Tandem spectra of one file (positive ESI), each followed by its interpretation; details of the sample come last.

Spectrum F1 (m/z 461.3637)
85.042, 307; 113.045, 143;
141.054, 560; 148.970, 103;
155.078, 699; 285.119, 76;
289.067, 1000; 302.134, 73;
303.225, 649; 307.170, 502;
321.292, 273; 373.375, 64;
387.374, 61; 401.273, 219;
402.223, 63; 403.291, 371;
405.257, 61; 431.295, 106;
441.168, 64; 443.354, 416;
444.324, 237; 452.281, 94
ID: Ion formula probably C29H49O4+. Some main peaks are unassigned, so the spectrum may be mixed. Retention time: 78.6 min.

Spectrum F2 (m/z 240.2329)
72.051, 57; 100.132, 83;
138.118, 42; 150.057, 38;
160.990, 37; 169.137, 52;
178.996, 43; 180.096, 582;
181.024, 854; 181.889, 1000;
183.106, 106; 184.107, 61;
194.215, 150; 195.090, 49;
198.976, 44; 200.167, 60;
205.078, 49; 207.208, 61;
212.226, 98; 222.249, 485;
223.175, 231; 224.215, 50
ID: Ion formula probably C15H30NO+. This scan alone may not settle the call. Some main peaks are unassigned, so the spectrum may be mixed. Retention time: 78.7 min.

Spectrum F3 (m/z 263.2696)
132.139, 1000 C7H18NO+ (loss of C7H17NO); 205.007, 42;
220.976, 40; 222.977, 155
ID: Ion formula probably C14H35N2O2+. Estimated probability 0.81. Retention time: 78.7 min.

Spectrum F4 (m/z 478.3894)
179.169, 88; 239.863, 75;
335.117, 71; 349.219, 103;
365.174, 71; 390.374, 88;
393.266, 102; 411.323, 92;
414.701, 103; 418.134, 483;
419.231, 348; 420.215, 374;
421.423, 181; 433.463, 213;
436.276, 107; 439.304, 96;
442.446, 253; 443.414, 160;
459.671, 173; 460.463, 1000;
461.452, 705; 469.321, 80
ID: Ion formula probably C29H52NO4+. This scan alone may not settle the call. Some main peaks are unassigned, so the spectrum may be mixed. Retention time: 78.7 min.

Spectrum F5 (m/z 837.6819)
146.982, 148 C2H5NaO4P+; 614.623, 34;
654.617, 1000; 778.609, 209 C44H86NNaO6P+ (loss of C3H9N)
ID: Likely the lipid SM 42:1;O2 (C47H95N2O6P, [M+Na]+). Estimated probability 0.83. Retention time: 78.8 min.

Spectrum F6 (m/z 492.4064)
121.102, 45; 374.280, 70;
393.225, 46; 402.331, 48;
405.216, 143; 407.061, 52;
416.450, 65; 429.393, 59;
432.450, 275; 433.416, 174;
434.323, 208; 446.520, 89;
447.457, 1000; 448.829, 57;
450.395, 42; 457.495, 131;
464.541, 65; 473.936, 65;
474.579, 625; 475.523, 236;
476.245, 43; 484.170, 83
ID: Ion formula probably C30H54NO4+. Some main peaks are unassigned, so the spectrum may be mixed. Retention time: 78.9 min.

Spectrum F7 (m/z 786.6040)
184.002, 1000 C3H7NO6P+; 726.957, 52;
727.661, 67; 768.118, 80;
768.921, 64; 769.818, 40
ID: Ion formula probably C44H85NO8P+. Estimated probability 0.51. Retention time: 79.0 min.

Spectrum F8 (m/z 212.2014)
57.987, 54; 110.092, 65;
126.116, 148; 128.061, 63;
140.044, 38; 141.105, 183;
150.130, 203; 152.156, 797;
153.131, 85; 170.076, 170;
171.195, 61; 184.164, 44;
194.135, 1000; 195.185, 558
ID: Ion formula probably C13H26NO+. Some main peaks are unassigned, so the spectrum may be mixed. Retention time: 79.1 min.

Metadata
Organism or sample type: Homo sapiens
Mass spectrometer: LTQ Orbitrap Velos
Method: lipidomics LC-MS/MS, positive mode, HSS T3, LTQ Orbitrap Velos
Time: 48 h
Treatment: icMERS-CoV infection
Material: primary lung fibroblasts
Dataset: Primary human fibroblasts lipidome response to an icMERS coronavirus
